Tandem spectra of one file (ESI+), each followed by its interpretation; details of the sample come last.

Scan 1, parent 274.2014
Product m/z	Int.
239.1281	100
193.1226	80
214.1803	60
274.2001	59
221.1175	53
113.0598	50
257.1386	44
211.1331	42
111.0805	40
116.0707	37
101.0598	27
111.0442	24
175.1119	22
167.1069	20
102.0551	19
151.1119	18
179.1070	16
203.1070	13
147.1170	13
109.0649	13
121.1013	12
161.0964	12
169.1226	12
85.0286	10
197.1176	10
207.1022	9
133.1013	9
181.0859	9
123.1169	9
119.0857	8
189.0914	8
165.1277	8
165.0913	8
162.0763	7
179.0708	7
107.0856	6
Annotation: C14H28NO4+; most likely C14H27NO4 as [M+H]+. No structure assigned. Estimated probability 0.89. RT 5.0 min.
Chance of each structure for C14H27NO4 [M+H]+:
- CCCCCC(CC)NC(C(=O)O)C(C)OC(C)=O 20%
- 3-[2-carboxyethyl(octyl)amino]propanoic acid, CCCCCCCCN(CCC(=O)O)CCC(=O)O 8%
- CCCCCC(CC)NC(CCCC(=O)O)C(=O)O 6%
- 3-[2-carboxyethyl(2-ethylhexyl)amino]propanoic acid, CCCCC(CC)CN(CCC(=O)O)CCC(=O)O 4%
- not listed 62%
Peaks:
- m/z 274.2001 C14H28NO4+ (precursor)
- m/z 214.1803 C12H24NO2+ loss of C2H4O2
- m/z 211.1331 C12H19O3+ loss of C2H9NO
- m/z 197.1176 C11H17O3+ loss of C3H11NO
- m/z 193.1226 C12H17O2+ loss of C2H11NO2
- m/z 179.1070 C11H15O2+ loss of C3H13NO2
- m/z 175.1119 C12H15O+ loss of C2H13NO3
- m/z 169.1226 C10H17O2+
- m/z 165.1277 C11H17O+
- m/z 162.0763 C6H12NO4+
- m/z 161.0964 C11H13O+
- m/z 147.1170 C11H15+
- m/z 133.1013 C10H13+
- m/z 123.1169 C9H15+
- m/z 121.1013 C9H13+
- m/z 119.0857 C9H11+
- m/z 116.0707 C5H10NO2+
- m/z 113.0598 C6H9O2+
- m/z 111.0805 C7H11O+
- m/z 111.0442 C6H7O2+
- m/z 109.0649 C7H9O+
- m/z 107.0856 C8H11+
- m/z 102.0551 C4H8NO2+
- m/z 101.0598 C5H9O2+
- m/z 85.0286 C4H5O2+

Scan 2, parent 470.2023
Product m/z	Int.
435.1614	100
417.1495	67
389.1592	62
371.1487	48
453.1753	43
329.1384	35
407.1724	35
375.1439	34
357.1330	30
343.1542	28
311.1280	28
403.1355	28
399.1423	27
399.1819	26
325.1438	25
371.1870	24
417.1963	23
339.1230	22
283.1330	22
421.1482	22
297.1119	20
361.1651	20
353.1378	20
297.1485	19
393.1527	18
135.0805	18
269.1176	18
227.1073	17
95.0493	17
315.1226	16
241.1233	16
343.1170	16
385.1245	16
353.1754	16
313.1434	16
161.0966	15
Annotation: C22H32NO10+; most likely C22H28O10 as [M+NH4]+. No structure assigned. Estimated probability 0.97. RT 5.4 min.
Peaks:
- m/z 453.1753 C22H29O10+ loss of NH3
- m/z 389.1592 C21H25O7+ loss of CH7NO3
- m/z 375.1439 C20H23O7+ loss of C2H9NO3
- m/z 371.1487 C21H23O6+ loss of CH9NO4
- m/z 361.1651 C20H25O6+
- m/z 357.1330 C20H21O6+
- m/z 353.1378 C21H21O5+
- m/z 343.1542 C20H23O5+
- m/z 343.1170 C19H19O6+
- m/z 339.1230 C20H19O5+
- m/z 329.1384 C19H21O5+
- m/z 325.1438 C20H21O4+
- m/z 313.1434 C19H21O4+
- m/z 311.1280 C19H19O4+
- m/z 297.1485 C19H21O3+
- m/z 241.1233 C16H17O2+
- m/z 227.1073 C15H15O2+
- m/z 161.0966 C11H13O+
- m/z 135.0805 C9H11O+
- m/z 95.0493 C6H7O+

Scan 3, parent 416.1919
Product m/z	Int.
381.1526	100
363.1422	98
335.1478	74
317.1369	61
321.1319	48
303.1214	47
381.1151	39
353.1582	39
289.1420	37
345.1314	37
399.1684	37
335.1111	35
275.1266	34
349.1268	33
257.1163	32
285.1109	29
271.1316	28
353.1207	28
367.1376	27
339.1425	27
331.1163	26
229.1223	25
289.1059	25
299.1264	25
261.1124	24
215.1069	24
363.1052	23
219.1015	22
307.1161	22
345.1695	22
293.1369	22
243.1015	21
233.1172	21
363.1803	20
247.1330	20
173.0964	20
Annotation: The ion is C19H30NO9+. This ion alone may not settle the call. RT 4.9 min.

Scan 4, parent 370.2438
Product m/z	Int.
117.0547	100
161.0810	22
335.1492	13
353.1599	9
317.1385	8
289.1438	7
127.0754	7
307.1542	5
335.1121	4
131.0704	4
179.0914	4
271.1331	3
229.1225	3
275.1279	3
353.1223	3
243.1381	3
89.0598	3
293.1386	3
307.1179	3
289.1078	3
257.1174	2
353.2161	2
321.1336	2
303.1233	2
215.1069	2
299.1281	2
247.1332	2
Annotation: C16H36NO8+; most likely C16H32O8 as [M+NH4]+. No structure assigned. This scan alone may not settle the call. Estimated probability 0.92. RT 5.4 min.
Peaks:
- m/z 161.0810 C7H13O4+
- m/z 127.0754 C7H11O2+
- m/z 117.0547 C5H9O3+

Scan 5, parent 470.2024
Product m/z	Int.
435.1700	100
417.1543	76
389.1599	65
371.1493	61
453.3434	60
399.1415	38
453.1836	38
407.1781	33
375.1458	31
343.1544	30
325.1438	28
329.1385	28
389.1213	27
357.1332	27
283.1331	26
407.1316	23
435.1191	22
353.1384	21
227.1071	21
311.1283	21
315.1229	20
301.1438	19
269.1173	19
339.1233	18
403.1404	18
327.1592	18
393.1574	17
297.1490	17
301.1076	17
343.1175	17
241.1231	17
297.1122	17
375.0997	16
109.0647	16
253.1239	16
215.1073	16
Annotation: The ion is C22H32NO10+. Estimated probability 0.99. RT 4.7 min.
Peaks:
- m/z 417.1543 C22H25O8+ loss of 2 H2O + NH3
- m/z 407.1781 C17H29NO10+•
- m/z 389.1599 C21H25O7+ loss of CH7NO3
- m/z 371.1493 C21H23O6+ loss of CH9NO4
- m/z 357.1332 C20H21O6+
- m/z 353.1384 C21H21O5+
- m/z 343.1544 C20H23O5+
- m/z 343.1175 C19H19O6+
- m/z 339.1233 C20H19O5+
- m/z 329.1385 C19H21O5+
- m/z 327.1592 C20H23O4+
- m/z 325.1438 C20H21O4+
- m/z 311.1283 C19H19O4+
- m/z 301.1438 C18H21O4+
- m/z 297.1490 C19H21O3+
- m/z 241.1231 C16H17O2+
- m/z 227.1071 C15H15O2+
- m/z 215.1073 C14H15O2+
- m/z 109.0647 C7H9O+

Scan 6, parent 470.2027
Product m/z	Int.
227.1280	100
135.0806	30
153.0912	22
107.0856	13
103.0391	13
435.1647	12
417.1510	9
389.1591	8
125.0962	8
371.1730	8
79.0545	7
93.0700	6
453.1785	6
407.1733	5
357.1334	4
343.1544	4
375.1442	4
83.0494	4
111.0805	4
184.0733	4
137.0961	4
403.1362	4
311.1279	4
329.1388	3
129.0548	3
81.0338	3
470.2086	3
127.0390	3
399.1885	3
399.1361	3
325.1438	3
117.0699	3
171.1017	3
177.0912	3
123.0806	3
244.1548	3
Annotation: C22H32NO10+; most likely C22H28O10 as [M+NH4]+. No structure assigned. Estimated probability 0.87. RT 5.2 min.
Peaks:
- m/z 435.1647 C22H27O9+ loss of H2O + NH3
- m/z 389.1591 C21H25O7+ loss of CH7NO3
- m/z 375.1442 C20H23O7+ loss of C2H9NO3
- m/z 357.1334 C20H21O6+
- m/z 343.1544 C20H23O5+
- m/z 227.1280 C12H19O4+
- m/z 153.0912 C9H13O2+
- m/z 135.0806 C9H11O+
- m/z 125.0962 C8H13O+
- m/z 107.0856 C8H11+
- m/z 103.0391 C4H7O3+
- m/z 93.0700 C7H9+
- m/z 79.0545 C6H7+

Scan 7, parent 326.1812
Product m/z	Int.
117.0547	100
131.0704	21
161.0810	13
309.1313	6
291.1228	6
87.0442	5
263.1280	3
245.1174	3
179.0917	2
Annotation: [M+NH4]+ of C13H24O8; a weak lead is COC(=O)CCOCCOCCOCCOCC(=O)OC or something close to it. Estimated probability 0.51. RT 5.0 min.
Chance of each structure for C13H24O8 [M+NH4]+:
- COC(=O)CCOCCOCCOCCOCC(=O)OC 18%
- COC(=O)COCCOCCOCCOCCOCC=O 15%
- COC(=O)CCOCCOCCOCCOCCC(=O)O 4%
- not listed 63%
Peaks:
- m/z 161.0810 C7H13O4+
- m/z 131.0704 C6H11O3+
- m/z 117.0547 C5H9O3+
- m/z 87.0442 C4H7O2+

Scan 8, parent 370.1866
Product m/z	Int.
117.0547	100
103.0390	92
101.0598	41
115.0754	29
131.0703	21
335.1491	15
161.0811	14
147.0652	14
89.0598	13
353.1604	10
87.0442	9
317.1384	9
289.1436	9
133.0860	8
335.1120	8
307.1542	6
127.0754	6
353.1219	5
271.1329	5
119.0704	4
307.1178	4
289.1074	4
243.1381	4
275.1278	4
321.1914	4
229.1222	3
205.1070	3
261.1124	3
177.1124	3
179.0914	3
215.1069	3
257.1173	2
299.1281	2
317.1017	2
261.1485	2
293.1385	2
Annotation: C18H28NO7+; most likely C18H24O7 as [M+NH4]+. No structure assigned. This scan alone may not settle the call. Estimated probability 0.90. RT 5.1 min.
Peaks:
- m/z 353.1604 C18H25O7+ loss of NH3
- m/z 335.1491 C18H23O6+ loss of H2O + NH3
- m/z 317.1384 C18H21O5+ loss of 2 H2O + NH3
- m/z 307.1542 C17H23O5+ loss of CH5NO2
- m/z 289.1436 C17H21O4+ loss of CH7NO3
- m/z 271.1329 C17H19O3+ loss of CH9NO4
- m/z 161.0811 C7H13O4+
- m/z 147.0652 C6H11O4+
- m/z 133.0860 C6H13O3+
- m/z 131.0703 C6H11O3+
- m/z 127.0754 C7H11O2+
- m/z 119.0704 C5H11O3+
- m/z 117.0547 C5H9O3+
- m/z 115.0754 C6H11O2+
- m/z 103.0390 C4H7O3+
- m/z 101.0598 C5H9O2+
- m/z 89.0598 C4H9O2+
- m/z 87.0442 C4H7O2+

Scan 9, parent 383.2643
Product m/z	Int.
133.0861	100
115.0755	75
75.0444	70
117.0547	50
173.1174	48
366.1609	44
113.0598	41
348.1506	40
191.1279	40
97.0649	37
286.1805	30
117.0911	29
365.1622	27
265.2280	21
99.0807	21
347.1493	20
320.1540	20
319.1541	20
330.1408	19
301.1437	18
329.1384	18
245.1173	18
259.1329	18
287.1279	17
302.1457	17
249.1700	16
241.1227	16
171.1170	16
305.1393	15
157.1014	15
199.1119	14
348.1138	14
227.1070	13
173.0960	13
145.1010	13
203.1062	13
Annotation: C18H39O8+; most likely C18H38O8 as [M+H]+. No structure assigned. Estimated probability 0.89. RT 5.0 min.
Peaks:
- m/z 249.1700 C12H25O5+
- m/z 203.1062 C13H15O2+
- m/z 199.1119 C14H15O+
- m/z 191.1279 C9H19O4+
- m/z 173.1174 C9H17O3+
- m/z 173.0960 C12H13O+
- m/z 171.1170 C13H15+
- m/z 157.1014 C12H13+
- m/z 145.1010 C11H13+
- m/z 133.0861 C6H13O3+
- m/z 117.0911 C6H13O2+
- m/z 117.0547 C5H9O3+
- m/z 115.0755 C6H11O2+
- m/z 113.0598 C6H9O2+
- m/z 99.0807 C6H11O+
- m/z 97.0649 C6H9O+
- m/z 75.0444 C3H7O2+

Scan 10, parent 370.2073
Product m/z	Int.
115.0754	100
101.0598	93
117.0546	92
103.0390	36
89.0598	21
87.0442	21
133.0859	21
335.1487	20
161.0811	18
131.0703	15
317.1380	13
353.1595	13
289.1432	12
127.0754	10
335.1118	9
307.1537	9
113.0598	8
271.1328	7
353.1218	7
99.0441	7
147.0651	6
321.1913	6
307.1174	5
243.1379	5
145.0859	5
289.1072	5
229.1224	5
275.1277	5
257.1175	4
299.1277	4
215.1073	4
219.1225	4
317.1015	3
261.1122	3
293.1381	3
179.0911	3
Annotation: C15H32NO9+; most likely C15H28O9 as [M+NH4]+. No structure assigned. Estimated probability 0.90. RT 5.1 min.
Peaks:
- m/z 161.0811 C7H13O4+
- m/z 147.0651 C6H11O4+
- m/z 145.0859 C7H13O3+
- m/z 133.0859 C6H13O3+
- m/z 131.0703 C6H11O3+
- m/z 127.0754 C7H11O2+
- m/z 117.0546 C5H9O3+
- m/z 115.0754 C6H11O2+
- m/z 113.0598 C6H9O2+
- m/z 103.0390 C4H7O3+
- m/z 101.0598 C5H9O2+
- m/z 99.0441 C5H7O2+
- m/z 89.0598 C4H9O2+
- m/z 87.0442 C4H7O2+

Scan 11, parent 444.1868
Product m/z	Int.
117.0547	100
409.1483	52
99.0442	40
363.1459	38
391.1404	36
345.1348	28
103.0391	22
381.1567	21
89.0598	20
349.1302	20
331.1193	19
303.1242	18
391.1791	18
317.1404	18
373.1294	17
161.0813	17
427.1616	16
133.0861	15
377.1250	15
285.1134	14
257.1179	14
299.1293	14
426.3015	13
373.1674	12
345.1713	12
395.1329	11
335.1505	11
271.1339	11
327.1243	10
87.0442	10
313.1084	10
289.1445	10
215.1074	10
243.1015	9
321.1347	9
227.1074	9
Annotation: C20H30NO10+; most likely C20H26O10 as [M+NH4]+. No structure assigned. RT 4.7 min.

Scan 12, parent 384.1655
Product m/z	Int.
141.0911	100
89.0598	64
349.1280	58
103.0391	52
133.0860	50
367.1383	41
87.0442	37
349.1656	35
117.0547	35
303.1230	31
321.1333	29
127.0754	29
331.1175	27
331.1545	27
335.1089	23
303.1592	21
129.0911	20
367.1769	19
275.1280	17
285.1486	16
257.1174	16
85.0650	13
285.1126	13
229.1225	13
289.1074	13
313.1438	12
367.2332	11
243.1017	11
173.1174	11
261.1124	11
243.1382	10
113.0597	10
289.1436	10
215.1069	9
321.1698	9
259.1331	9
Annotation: C18H26NO8+; most likely C18H22O8 as [M+NH4]+. No structure assigned. This scan alone may not settle the call. Estimated probability 0.93. RT 5.0 min.
Peaks:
- m/z 367.1383 C18H23O8+ loss of NH3
- m/z 349.1280 C18H21O7+ loss of H2O + NH3
- m/z 331.1175 C18H19O6+ loss of 2 H2O + NH3
- m/z 321.1333 C17H21O6+ loss of CH5NO2
- m/z 303.1230 C17H19O5+ loss of CH7NO3
- m/z 289.1436 C17H21O4+ loss of CH5NO4
- m/z 289.1074 C16H17O5+ loss of C2H9NO3
- m/z 285.1126 C17H17O4+ loss of CH9NO4
- m/z 275.1280 C16H19O4+
- m/z 261.1124 C15H17O4+
- m/z 259.1331 C16H19O3+
- m/z 257.1174 C16H17O3+
- m/z 243.1382 C16H19O2+
- m/z 243.1017 C15H15O3+
- m/z 229.1225 C15H17O2+
- m/z 215.1069 C14H15O2+
- m/z 173.1174 C9H17O3+
- m/z 141.0911 C8H13O2+
- m/z 133.0860 C6H13O3+
- m/z 129.0911 C7H13O2+
- m/z 127.0754 C7H11O2+
- m/z 117.0547 C5H9O3+
- m/z 113.0597 C6H9O2+
- m/z 103.0391 C4H7O3+
- m/z 89.0598 C4H9O2+
- m/z 87.0442 C4H7O2+
- m/z 85.0650 C5H9O+

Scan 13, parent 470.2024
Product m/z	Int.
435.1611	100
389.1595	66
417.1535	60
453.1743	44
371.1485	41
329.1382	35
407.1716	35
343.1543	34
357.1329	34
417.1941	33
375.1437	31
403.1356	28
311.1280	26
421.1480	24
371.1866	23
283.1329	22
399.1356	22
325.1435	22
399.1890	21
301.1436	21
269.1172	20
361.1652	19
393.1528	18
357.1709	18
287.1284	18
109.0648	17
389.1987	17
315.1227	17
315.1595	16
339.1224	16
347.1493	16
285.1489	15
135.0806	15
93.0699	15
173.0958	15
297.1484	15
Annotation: The ion is C22H32NO10+. Estimated probability 1.00. RT 5.5 min.
Peaks:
- m/z 407.1716 C21H27O8+ loss of CH5NO2
- m/z 399.1890 C19H29NO8+•
- m/z 389.1595 C21H25O7+ loss of CH7NO3
- m/z 375.1437 C20H23O7+ loss of C2H9NO3
- m/z 371.1485 C21H23O6+ loss of CH9NO4
- m/z 361.1652 C20H25O6+
- m/z 357.1709 C21H25O5+
- m/z 357.1329 C20H21O6+
- m/z 347.1493 C19H23O6+
- m/z 343.1543 C20H23O5+
- m/z 339.1224 C20H19O5+
- m/z 329.1382 C19H21O5+
- m/z 325.1435 C20H21O4+
- m/z 315.1595 C19H23O4+
- m/z 311.1280 C19H19O4+
- m/z 301.1436 C18H21O4+
- m/z 297.1484 C19H21O3+
- m/z 287.1284 C17H19O4+
- m/z 285.1489 C18H21O3+
- m/z 173.0958 C12H13O+
- m/z 135.0806 C9H11O+
- m/z 109.0648 C7H9O+
- m/z 93.0699 C7H9+

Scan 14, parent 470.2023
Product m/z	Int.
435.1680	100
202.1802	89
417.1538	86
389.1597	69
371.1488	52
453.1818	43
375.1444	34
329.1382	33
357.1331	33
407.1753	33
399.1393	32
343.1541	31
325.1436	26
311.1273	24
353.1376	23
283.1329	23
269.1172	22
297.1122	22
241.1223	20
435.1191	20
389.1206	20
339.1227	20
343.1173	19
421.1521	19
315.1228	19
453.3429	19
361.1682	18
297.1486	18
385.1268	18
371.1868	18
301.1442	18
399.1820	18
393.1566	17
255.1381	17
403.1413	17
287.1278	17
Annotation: The ion is C22H32NO10+. Estimated probability 0.97. RT 4.9 min.
Peaks:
- m/z 417.1538 C22H25O8+ loss of 2 H2O + NH3
- m/z 389.1597 C21H25O7+ loss of CH7NO3
- m/z 375.1444 C20H23O7+ loss of C2H9NO3
- m/z 371.1488 C21H23O6+ loss of CH9NO4
- m/z 357.1331 C20H21O6+
- m/z 343.1541 C20H23O5+
- m/z 343.1173 C19H19O6+
- m/z 339.1227 C20H19O5+
- m/z 329.1382 C19H21O5+
- m/z 325.1436 C20H21O4+
- m/z 311.1273 C19H19O4+
- m/z 301.1442 C18H21O4+
- m/z 297.1486 C19H21O3+
- m/z 287.1278 C17H19O4+
- m/z 255.1381 C17H19O2+
- m/z 241.1223 C16H17O2+
- m/z 202.1802 C11H24NO2+

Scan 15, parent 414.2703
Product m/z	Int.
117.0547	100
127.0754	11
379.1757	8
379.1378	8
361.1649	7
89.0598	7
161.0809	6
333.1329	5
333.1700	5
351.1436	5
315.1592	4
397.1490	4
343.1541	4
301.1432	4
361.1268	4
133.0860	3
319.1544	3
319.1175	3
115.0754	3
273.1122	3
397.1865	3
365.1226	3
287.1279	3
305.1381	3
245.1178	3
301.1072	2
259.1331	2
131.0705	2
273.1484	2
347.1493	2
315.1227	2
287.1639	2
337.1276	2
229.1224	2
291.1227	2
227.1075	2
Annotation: C18H40NO9+; most likely C18H36O9 as [M+NH4]+. No structure assigned. This scan alone may not settle the call. Estimated probability 0.88. RT 5.6 min.
Peaks:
- m/z 161.0809 C7H13O4+
- m/z 127.0754 C7H11O2+
- m/z 117.0547 C5H9O3+
- m/z 89.0598 C4H9O2+

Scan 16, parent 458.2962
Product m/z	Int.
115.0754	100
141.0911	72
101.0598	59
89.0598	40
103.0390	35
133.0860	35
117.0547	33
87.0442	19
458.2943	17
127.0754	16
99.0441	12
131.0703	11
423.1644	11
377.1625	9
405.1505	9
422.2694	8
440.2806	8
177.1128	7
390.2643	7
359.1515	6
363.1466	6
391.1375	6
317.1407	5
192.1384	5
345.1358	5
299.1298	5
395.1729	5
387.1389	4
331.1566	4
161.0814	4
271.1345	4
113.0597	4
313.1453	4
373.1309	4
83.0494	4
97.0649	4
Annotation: C20H44NO10+; most likely C20H40O10 as [M+NH4]+. No structure assigned. Estimated probability 0.88. RT 5.5 min.
Peaks:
- m/z 458.2943 C20H44NO10+ (precursor)
- m/z 192.1384 C12H18NO+
- m/z 177.1128 C8H17O4+
- m/z 161.0814 C7H13O4+
- m/z 141.0911 C8H13O2+
- m/z 133.0860 C6H13O3+
- m/z 131.0703 C6H11O3+
- m/z 127.0754 C7H11O2+
- m/z 117.0547 C5H9O3+
- m/z 115.0754 C6H11O2+
- m/z 103.0390 C4H7O3+
- m/z 101.0598 C5H9O2+
- m/z 99.0441 C5H7O2+
- m/z 89.0598 C4H9O2+
- m/z 87.0442 C4H7O2+

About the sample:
Source given for the study: Ocean Environmental Samples
Instrument: Q Exactive
Method: Q Exactive
Title: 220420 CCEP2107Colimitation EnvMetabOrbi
Tags: Ocean
